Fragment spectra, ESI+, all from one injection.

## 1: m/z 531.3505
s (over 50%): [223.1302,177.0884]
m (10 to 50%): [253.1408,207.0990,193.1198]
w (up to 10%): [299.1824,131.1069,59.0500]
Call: Best ion formula, uncertain: C31H48NO6+. What was isolated is the M+1 isotope of that ion. Retention time: 457 s.

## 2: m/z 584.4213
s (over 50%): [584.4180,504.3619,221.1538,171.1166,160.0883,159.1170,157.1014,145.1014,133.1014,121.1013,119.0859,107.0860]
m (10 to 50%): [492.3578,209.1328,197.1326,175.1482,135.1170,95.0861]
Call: Low-mass fragments fit 171.1166 C13H15+, 159.1170 C12H15+, 157.1014 C12H13+, 145.1014 C11H13+, 135.1170 C10H15+, 133.1014 C10H13+, 121.1013 C9H13+, 119.0859 C9H11+, 107.0860 C8H11+, 95.0861 C7H11+. Candidate ion formulas, none certain: C38H54N3O2+, score 0.12. Retention time: 466 s.

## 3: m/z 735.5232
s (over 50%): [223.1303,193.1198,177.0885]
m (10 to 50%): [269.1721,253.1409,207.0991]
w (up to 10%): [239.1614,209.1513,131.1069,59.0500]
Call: Low-mass fragments fit 131.1069 C7H15O2+. Candidate ion formulas, none certain: C37H76NaO12+, score 0.27. Retention time: 488 s.

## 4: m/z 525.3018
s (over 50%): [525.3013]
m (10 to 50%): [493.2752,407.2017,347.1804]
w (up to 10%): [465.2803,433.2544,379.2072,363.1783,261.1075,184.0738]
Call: Mass differences fit CH4O to 493.2752, C2H4O2 to 465.2803. Candidate ion formulas, none certain: C23H45N2O11+, score 0.34. Retention time: 477 s.

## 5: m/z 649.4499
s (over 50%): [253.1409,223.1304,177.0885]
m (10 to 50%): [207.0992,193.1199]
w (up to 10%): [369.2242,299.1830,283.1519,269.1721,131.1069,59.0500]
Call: Low-mass fragments fit 131.1069 C7H15O2+. Candidate ion formulas, none certain: C32H66NaO11+, score 0.17. Retention time: 454 s.

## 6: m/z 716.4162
s (over 50%): [135.0806 [C9H11O+]]
m (10 to 50%): [325.1799 [C21H25O3+],265.1800 [C16H25O3+],191.1068 [C12H15O2+],173.0963 [C12H13O+]]
w (up to 10%): [575.5037,549.3220 [C34H45O6+],536.5045,475.2479 [C30H35O5+],457.2383 [C30H33O4+],419.2220 [C27H31O4+],327.1957 [C21H27O3+],209.1172,147.0807,133.0651 [C9H9O+],131.1070 [C7H15O2+],107.0497,75.0448]
Call: Tentatively CCCCOCC(O)COc1ccc(C(C)(C)c2ccc(OCC(O)COc3ccc(C(C)(C)c4ccc(OCC5CO5)cc4)cc3)cc2)cc1 or a related isomer (C43H54O8, [M+NH4]+). Class: Benzene and substituted derivatives. Confidence 0.51. Retention time: 467 s.
Structure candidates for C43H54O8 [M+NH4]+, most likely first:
- CCCCOCC(O)COc1ccc(C(C)(C)c2ccc(OCC(O)COc3ccc(C(C)(C)c4ccc(OCC5CO5)cc4)cc3)cc2)cc1: 37%
- CC(C)COCC(O)COc1ccc(C(C)(C)c2ccc(OCC(O)COc3ccc(C(C)(C)c4ccc(OCC5CO5)cc4)cc3)cc2)cc1: 15%
- something else: 48%

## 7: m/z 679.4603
s (over 50%): [253.1409,223.1303,177.0885]
m (10 to 50%): [299.1832 [C14H28NaO5+],269.1720 [C13H26NaO4+],207.0991,193.1199]
w (up to 10%): [369.2247,339.2145,283.1512,131.1070 [C7H15O2+],59.0500]
Call: Likely PPG (11), CC(O)COC(C)COC(C)COC(C)COC(C)COC(C)COC(C)COC(C)COC(C)COC(C)COC(C)CO (C33H68O12, [M+Na]+). Class: Organooxygen compounds. This ion alone may not settle the call. Confidence 0.81. Retention time: 463 s.

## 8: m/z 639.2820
s (over 50%): [639.2819 [C36H39N4O7+ precursor],565.2452 [C33H33N4O5+ (loss of C3H6O2)]]
m (10 to 50%): [607.2552 [C35H35N4O6+ (loss of CH4O)],580.2682,480.2537 [C32H34NO3+]]
w (up to 10%): [547.2344,521.2558,503.2459,465.2301,171.0137]
Call: Best ion formula, uncertain: C36H39N4O7+. Confidence 0.61. Retention time: 470 s.

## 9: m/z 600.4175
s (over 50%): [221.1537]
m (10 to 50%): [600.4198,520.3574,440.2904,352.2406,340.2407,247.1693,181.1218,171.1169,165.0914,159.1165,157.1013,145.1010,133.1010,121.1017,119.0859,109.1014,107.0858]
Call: Low-mass fragments fit 171.1169 C13H15+, 159.1165 C12H15+, 157.1013 C12H13+, 145.1010 C11H13+, 133.1010 C10H13+, 121.1017 C9H13+, 119.0859 C9H11+, 109.1014 C8H13+, 107.0858 C8H11+. Candidate ion formulas, none certain: C36H59NO4P+, score 0.22. Retention time: 472 s.

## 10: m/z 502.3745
s (over 50%): [359.2067 [C18H31O7+],291.2321,165.0912 [C10H13O2+],133.0861,89.0603]
m (10 to 50%): [485.3479 [C27H49O7+ (loss of NH3)],247.2055 [C17H27O+],209.1176 [C12H17O3+],177.1123,121.0651 [C8H9O+],85.1018 [C6H13+],71.0863 [C5H11+],57.0708 [C4H9+]]
w (up to 10%): [335.2582,315.1797 [C16H27O6+],271.1540 [C14H23O5+],147.0804 [C10H11O+],87.0446 [C4H7O2+]]
Call: Tentatively CCCCCCCCCc1ccc(OCCOCCOCCOCCOCCOCCO)cc1 or a related isomer (C27H48O7, [M+NH4]+). Confidence 0.51. Retention time: 443 s.
Structure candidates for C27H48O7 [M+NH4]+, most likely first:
- CCCCCCC(C)(C)c1ccc(OCCOCCOCCOCCOCCOCCO)cc1: 21%
- CCCCCCCCCc1ccc(OCCOCCOCCOCCOCCOCCO)cc1: 14%
- something else: 65%

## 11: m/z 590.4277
s (over 50%): [133.0861,89.0603]
m (10 to 50%): [573.3947,447.2597 [C22H39O9+],335.1365,291.2320 [C19H31O2+],247.2066 [C17H27O+],177.1125,165.0914 [C10H13O2+],121.0652 [C8H9O+],87.0446 [C4H7O2+],85.1019 [C6H13+],71.0862 [C5H11+],57.0707 [C4H9+]]
w (up to 10%): [590.4280 [C31H60NO9+ precursor],335.2592,209.1168 [C12H17O3+],131.0701 [C6H11O3+]]
Call: Tentatively CCCCCCCCCc1ccc(OCCOCCOCCOCCOCCOCCOCCOCCO)cc1 or a related isomer (C31H56O9, [M+NH4]+). Class: Phenol ethers. Confidence 0.52. Retention time: 436 s.
Structure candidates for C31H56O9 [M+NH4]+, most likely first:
- CCCCCCCCCc1ccc(OCCOCCOCCOCCOCCOCCOCCOCCO)cc1: 30%
- CCCCCCC(C)(C)c1ccc(OCCOCCOCCOCCOCCOCCOCCOCCO)cc1: 20%
- something else: 50%

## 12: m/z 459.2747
s (over 50%): [191.1068 [C12H15O2+ (piece *C(C)(C)c1ccc(OCC2CO2)cc1)]]
m (10 to 50%): [173.0963 [C12H13O+],135.0806 [C9H11O+]]
w (up to 10%): [323.1645,309.2065 [C18H29O4+ (piece *C(C)(C)c1ccc(OCC(O)COCCOCCCC)cc1)],235.1329]
Call: Likely CCCCOCCOCC(O)COc1ccc(C(C)(C)c2ccc(OCC3CO3)cc2)cc1 (C27H38O6, [M+H]+). Class: Benzene and substituted derivatives. Confidence 0.71. Retention time: 485 s.
Structure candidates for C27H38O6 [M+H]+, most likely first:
- CCCCOCCOCC(O)COc1ccc(C(C)(C)c2ccc(OCC3CO3)cc2)cc1: 71%
- something else: 29%

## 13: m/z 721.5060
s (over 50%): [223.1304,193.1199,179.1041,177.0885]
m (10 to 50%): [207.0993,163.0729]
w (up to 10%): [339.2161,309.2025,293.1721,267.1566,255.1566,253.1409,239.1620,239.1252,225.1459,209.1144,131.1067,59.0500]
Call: Low-mass fragments fit 59.0500 C3H7O+. Candidate ion formulas, none certain: C36H74NaO12+, score 0.11. Retention time: 490 s.

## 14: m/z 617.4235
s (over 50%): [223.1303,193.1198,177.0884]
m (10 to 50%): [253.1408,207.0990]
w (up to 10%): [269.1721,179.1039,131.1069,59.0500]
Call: Low-mass fragments fit 131.1069 C7H15O2+, 59.0500 C3H7O+. Retention time: 492 s.

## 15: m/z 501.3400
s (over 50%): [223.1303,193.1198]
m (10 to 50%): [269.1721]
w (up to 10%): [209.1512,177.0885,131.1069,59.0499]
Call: Candidate ion formulas, none certain: C25H50NaO8+, score 0.26. Retention time: 489 s.

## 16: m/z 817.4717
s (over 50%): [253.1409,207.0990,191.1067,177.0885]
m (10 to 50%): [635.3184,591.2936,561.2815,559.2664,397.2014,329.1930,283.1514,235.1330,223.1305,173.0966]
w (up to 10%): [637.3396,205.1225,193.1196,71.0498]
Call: Best ion formula, uncertain: C40H74KO14+. This ion alone may not settle the call. Some main peaks are unassigned, so the spectrum may be mixed. Retention time: 484 s.

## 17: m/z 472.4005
s (over 50%): [472.4006 [C27H54NO5+ precursor],300.2899 [C18H38NO2+],216.1595 [C11H22NO3+]]
m (10 to 50%): [282.2793 [C18H36NO+],60.0452 [C2H6NO+]]
w (up to 10%): [454.3895 [C27H52NO4+ (loss of H2O)],270.2794 [C17H36NO+],252.2704,198.1492 [C11H20NO2+],83.0862 [C6H11+]]
Call: Tentatively the lipid Cer 27:1;O4 (C27H53NO5, [M+H]+). Confidence 0.67. Retention time: 445 s.

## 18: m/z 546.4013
s (over 50%): [133.0861,89.0603]
m (10 to 50%): [529.3741 [C29H53O8+ (loss of NH3)],403.2326 [C20H35O8+],335.2578,291.2318 [C19H31O2+],247.2059 [C17H27O+],209.1175 [C12H17O3+],177.1123,165.0912 [C10H13O2+],121.0650 [C8H9O+],87.0448 [C4H7O2+],85.1018 [C6H13+],71.0863 [C5H11+],57.0708 [C4H9+]]
w (up to 10%): [315.1796 [C16H27O6+],273.2216 [C19H29O+],147.0804 [C10H11O+]]
Call: Tentatively CCCCCCCCCc1ccc(OCCOCCOCCOCCOCCOCCOCCO)cc1 or a related isomer (C29H52O8, [M+NH4]+). Class: Benzene and substituted derivatives. Confidence 0.52. Retention time: 438 s.
Structure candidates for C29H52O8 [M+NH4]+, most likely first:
- CCCCCCCCCc1ccc(OCCOCCOCCOCCOCCOCCOCCO)cc1: 22%
- CCCCCCC(C)(C)c1ccc(OCCOCCOCCOCCOCCOCCOCCO)cc1: 18%
- something else: 60%

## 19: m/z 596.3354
s (over 50%): [191.1068 [C12H15O2+],98.9847 [H4O4P+]]
m (10 to 50%): [211.1095 [C8H20O4P+],155.0471 [C4H12O4P+]]
w (up to 10%): [361.1767 [C17H30O6P+],173.0964 [C12H13O+],135.0807 [C9H11O+]]
Call: Likely formula C31H47O8P ([M+NH4]+, ion C31H51NO8P+). Confidence 0.75. Retention time: 486 s.

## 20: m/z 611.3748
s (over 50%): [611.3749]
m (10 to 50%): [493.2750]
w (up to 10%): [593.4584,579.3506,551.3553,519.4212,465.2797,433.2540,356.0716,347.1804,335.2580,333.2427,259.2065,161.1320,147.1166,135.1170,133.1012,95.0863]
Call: Best ion formula, uncertain: C31H56NaO10+. This ion alone may not settle the call. Retention time: 446 s.

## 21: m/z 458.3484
s (over 50%): [315.1803 [C16H27O6+],133.0861,89.0603]
m (10 to 50%): [441.3204 [C25H45O6+ (loss of NH3)],291.2322,247.2057 [C17H27O+],209.1177 [C12H17O3+],177.1120,165.0911 [C10H13O2+],121.0652 [C8H9O+],85.1017 [C6H13+],71.0862 [C5H11+],57.0707 [C4H9+]]
w (up to 10%): [335.1273,271.1543 [C14H23O5+],227.1282 [C12H19O4+],147.0808 [C10H11O+],87.0449]
Call: Tentatively CCCCCCCCCc1ccc(OCCOCCOCCOCCOCCO)cc1 or a related isomer (C25H44O6, [M+NH4]+). Class: Benzene and substituted derivatives. Confidence 0.51. Retention time: 445 s.
Structure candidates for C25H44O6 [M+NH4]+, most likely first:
- CCCCCCC(C)(C)c1ccc(OCCOCCOCCOCCOCCO)cc1: 28%
- CCCCCCCCCc1ccc(OCCOCCOCCOCCOCCO)cc1: 14%
- something else: 58%

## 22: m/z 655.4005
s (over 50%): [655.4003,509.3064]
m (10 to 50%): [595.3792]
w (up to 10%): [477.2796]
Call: Mass differences fit C2H4O2 to 595.3792. Candidate ion formulas, none certain: C30H59N2O13+, score 0.12. Retention time: 490 s.

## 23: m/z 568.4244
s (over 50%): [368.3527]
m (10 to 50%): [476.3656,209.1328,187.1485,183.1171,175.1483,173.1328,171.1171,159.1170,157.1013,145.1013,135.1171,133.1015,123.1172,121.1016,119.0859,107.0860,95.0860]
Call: Low-mass fragments fit 173.1328 C13H17+, 171.1171 C13H15+, 159.1170 C12H15+, 157.1013 C12H13+, 145.1013 C11H13+, 135.1171 C10H15+, 133.1015 C10H13+, 123.1172 C9H15+, 121.1016 C9H13+, 119.0859 C9H11+, 107.0860 C8H11+, 95.0860 C7H11+. Retention time: 468 s.

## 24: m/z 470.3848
s (over 50%): [470.3842 [C27H52NO5+ precursor],216.1595 [C11H22NO3+],60.0452 [C2H6NO+]]
m (10 to 50%): [298.2740 [C18H36NO2+],280.2636 [C18H34NO+]]
w (up to 10%): [452.3747 [C27H50NO4+ (loss of H2O)],262.2521,198.1485 [C11H20NO2+],109.1014,95.0859 [C7H11+],81.0704 [C6H9+]]
Call: Tentatively the lipid Cer 27:2;O4 (C27H51NO5, [M+H]+). Confidence 0.58. Retention time: 442 s.

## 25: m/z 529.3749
s (over 50%): [133.0860,89.0603]
m (10 to 50%): [335.1456,335.1089,291.2310 [C19H31O2+],247.2058 [C17H27O+],177.1113,165.0909 [C10H13O2+],121.0649 [C8H9O+],85.1017 [C6H13+],71.0861 [C5H11+],57.0707 [C4H9+]]
w (up to 10%): [496.1311,251.1201,210.1253,169.0065,87.0446 [C4H7O2+],82.9236]
Call: Tentatively CCCCCCCCCc1ccc(OCCOCCOCCOCCOCCOCCOCCO)cc1 or a related isomer (C29H52O8, [M+H]+). Class: Phenol ethers. Confidence 0.52. Retention time: 439 s.
Structure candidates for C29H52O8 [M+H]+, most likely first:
- CCCCCCCCCc1ccc(OCCOCCOCCOCCOCCOCCOCCO)cc1: 43%
- CCCCCCC(C)(C)c1ccc(OCCOCCOCCOCCOCCOCCOCCO)cc1: 5%
- CCCCCCCCCc1ccccc1OCCOCCOCCOCCOCCOCCOCCO: 3%
- something else: 49%

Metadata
Species: Coreopsis lanceolata
Acquired on: Orbitrap Fusion
Material: stem
Setting: botanical garden, adult live plants
Dataset: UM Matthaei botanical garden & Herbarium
